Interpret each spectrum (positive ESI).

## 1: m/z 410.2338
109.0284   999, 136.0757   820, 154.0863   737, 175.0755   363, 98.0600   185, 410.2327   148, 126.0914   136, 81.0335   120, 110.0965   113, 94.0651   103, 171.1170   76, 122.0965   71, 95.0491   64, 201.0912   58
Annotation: Tentative formulas, best first: C25H32NO4+ (100% of fragment height). Assuming C25H32NO4+: main product ions: 201.0912 C13H13O2+, 175.0755 C11H11O2+, 171.1170 C13H15+, 154.0863 C8H12NO2+, 136.0757 C8H10NO+, 126.0914 C7H12NO+, 122.0965 C8H12N+, 110.0965 C7H12N+, 109.0284 C6H5O2+, 98.0600 C5H8NO+, 95.0491 C6H7O+, 94.0651 C6H8N+, 81.0335 C5H5O+. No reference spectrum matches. Observed at 530 s.

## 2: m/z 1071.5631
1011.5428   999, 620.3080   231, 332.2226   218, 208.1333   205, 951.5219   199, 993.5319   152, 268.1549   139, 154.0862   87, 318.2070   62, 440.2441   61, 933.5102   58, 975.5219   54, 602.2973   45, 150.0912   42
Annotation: Mass differences fit C2H4O2 to 1011.5428. Fragments with one fitting formula: 154.0862 C8H12NO2+. No confident formula. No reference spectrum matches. Observed at 530 s.

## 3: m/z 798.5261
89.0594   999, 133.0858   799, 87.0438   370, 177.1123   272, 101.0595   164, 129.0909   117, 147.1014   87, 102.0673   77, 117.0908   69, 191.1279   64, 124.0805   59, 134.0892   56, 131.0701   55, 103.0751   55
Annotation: Fragments with one fitting formula: 147.1014 C7H15O3+, 131.0701 C6H11O3+, 129.0909 C7H13O2+, 89.0594 C4H9O2+, 87.0438 C4H7O2+. Possible markers: 89.0594 (polyethylene glycol unit). No confident formula. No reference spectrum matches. Observed at 532 s.

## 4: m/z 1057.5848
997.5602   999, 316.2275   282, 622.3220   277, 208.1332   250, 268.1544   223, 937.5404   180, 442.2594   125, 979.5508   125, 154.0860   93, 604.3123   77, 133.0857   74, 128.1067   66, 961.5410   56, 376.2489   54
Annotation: Mass differences fit C2H4O2 to 997.5602. No confident formula. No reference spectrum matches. Observed at 532 s.

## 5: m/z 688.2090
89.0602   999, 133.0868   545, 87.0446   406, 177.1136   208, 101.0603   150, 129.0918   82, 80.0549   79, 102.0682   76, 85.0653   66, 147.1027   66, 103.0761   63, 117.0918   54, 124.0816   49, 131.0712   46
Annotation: Fragments with one fitting formula: 129.0918 C7H13O2+, 103.0761 C5H11O2+, 101.0603 C5H9O2+, 89.0602 C4H9O2+, 87.0446 C4H7O2+, 85.0653 C5H9O+. Possible markers: 89.0602 (polyethylene glycol unit). No confident formula. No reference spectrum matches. Observed at 538 s.

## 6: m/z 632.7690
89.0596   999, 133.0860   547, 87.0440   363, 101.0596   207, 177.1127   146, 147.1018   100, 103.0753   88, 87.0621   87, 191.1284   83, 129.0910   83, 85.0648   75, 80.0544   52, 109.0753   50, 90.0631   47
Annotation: Fragments with one fitting formula: 147.1018 C7H15O3+, 129.0910 C7H13O2+, 103.0753 C5H11O2+, 101.0596 C5H9O2+, 89.0596 C4H9O2+, 87.0440 C4H7O2+, 85.0648 C5H9O+. Possible markers: 89.0596 (polyethylene glycol unit). No confident formula. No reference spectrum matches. Observed at 548 s.

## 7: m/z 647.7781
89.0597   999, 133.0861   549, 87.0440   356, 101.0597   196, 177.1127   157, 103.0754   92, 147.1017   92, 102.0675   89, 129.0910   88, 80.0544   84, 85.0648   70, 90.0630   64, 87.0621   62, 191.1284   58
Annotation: Fragments with one fitting formula: 147.1017 C7H15O3+, 129.0910 C7H13O2+, 103.0754 C5H11O2+, 101.0597 C5H9O2+, 89.0597 C4H9O2+, 87.0440 C4H7O2+, 85.0648 C5H9O+. Possible markers: 89.0597 (polyethylene glycol unit). No confident formula. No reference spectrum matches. Observed at 549 s.

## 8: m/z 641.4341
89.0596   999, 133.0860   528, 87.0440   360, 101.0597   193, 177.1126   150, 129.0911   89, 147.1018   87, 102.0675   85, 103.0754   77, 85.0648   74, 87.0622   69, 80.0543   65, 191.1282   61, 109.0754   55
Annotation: Fragments with one fitting formula: 147.1018 C7H15O3+, 129.0911 C7H13O2+, 109.0754 C6H9N2+, 103.0754 C5H11O2+, 101.0597 C5H9O2+, 89.0596 C4H9O2+, 87.0440 C4H7O2+, 85.0648 C5H9O+. Possible markers: 89.0596 (polyethylene glycol unit). No confident formula. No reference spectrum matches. Observed at 550 s.

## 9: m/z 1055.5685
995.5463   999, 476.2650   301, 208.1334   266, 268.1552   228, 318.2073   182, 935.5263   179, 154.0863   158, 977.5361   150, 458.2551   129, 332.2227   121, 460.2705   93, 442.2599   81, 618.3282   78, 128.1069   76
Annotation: Mass differences fit C2H4O2 to 995.5463. Fragments with one fitting formula: 154.0863 C8H12NO2+, 128.1069 C7H14NO+. No confident formula. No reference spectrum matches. Observed at 554 s.

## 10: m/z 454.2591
297.1855   999 C20H25O2+, 109.0649   946 C7H9O+, 128.1071   863 C7H14NO+, 110.0965   630 C7H12N+, 394.2382   615 C25H32NO3+, 98.0601   526 C5H8NO+, 99.0441   421 C5H7O2+, 208.1334   394 C12H18NO2+, 314.2120   349 C20H28NO2+, 154.0864   314 C8H12NO2+, 239.1436   302 C17H19O+, 187.1120   286 C13H15O+, 268.1548   266 C14H22NO4+, 173.0964   235 C12H13O+
Annotation: Tentatively C=C1CC2(CO2)C(O)C(C=CC(C)=CCC2OC(C)C(NC(=O)C=CC(C)OC(C)=O)CC2C)O1 or a related isomer (C27H39NO7, [M+H-2H2O]+). Observed at 561 s.
Possible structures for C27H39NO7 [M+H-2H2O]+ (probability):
- C=C1CC2(CO2)C(O)C(C=CC(C)=CCC2OC(C)C(NC(=O)C=CC(C)OC(C)=O)CC2C)O1: 0.32
- not listed: 0.68

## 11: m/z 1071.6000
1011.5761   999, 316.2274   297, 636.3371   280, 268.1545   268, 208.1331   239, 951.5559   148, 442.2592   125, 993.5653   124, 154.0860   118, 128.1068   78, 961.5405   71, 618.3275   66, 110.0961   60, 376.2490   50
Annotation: Mass differences fit C2H4O2 to 1011.5761. Fragments with one fitting formula: 110.0961 C7H12N+. No confident formula. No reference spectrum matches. Observed at 563 s.

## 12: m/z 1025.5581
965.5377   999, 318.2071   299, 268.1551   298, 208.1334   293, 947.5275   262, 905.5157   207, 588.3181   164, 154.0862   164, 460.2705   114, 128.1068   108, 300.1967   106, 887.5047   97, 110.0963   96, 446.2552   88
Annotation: Mass differences fit C2H4O2 to 965.5377. Fragments with one fitting formula: 154.0862 C8H12NO2+, 128.1068 C7H14NO+, 110.0963 C7H12N+. No confident formula. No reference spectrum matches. Observed at 563 s.

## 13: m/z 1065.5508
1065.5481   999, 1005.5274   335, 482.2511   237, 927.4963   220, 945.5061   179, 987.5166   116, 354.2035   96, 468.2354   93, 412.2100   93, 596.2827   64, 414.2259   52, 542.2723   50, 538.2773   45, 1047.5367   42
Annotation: Mass differences fit H2O to 1047.5367, C2H4O2 to 1005.5274. No confident formula. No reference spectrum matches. Observed at 563 s.

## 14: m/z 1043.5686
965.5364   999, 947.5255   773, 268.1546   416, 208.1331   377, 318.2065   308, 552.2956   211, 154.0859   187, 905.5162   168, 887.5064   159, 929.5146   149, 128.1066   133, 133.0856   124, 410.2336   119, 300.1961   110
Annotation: No confident formula. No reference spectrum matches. Observed at 564 s.

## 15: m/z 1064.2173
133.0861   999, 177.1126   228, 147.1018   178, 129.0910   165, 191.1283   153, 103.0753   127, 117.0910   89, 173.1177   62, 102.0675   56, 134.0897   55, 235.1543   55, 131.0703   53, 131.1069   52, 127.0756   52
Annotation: Fragments with one fitting formula: 173.1177 C9H17O3+, 147.1018 C7H15O3+, 131.1069 C7H15O2+, 131.0703 C6H11O3+, 129.0910 C7H13O2+, 127.0756 C7H11O2+, 117.0910 C6H13O2+, 103.0753 C5H11O2+. No confident formula. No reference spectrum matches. Observed at 565 s.

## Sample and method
Organism or sample type: Burkholderia
Acquired on: Orbitrap ID-X
Extract: XAD resin
Method: Orbitrap ID-X LC-MS/MS
Data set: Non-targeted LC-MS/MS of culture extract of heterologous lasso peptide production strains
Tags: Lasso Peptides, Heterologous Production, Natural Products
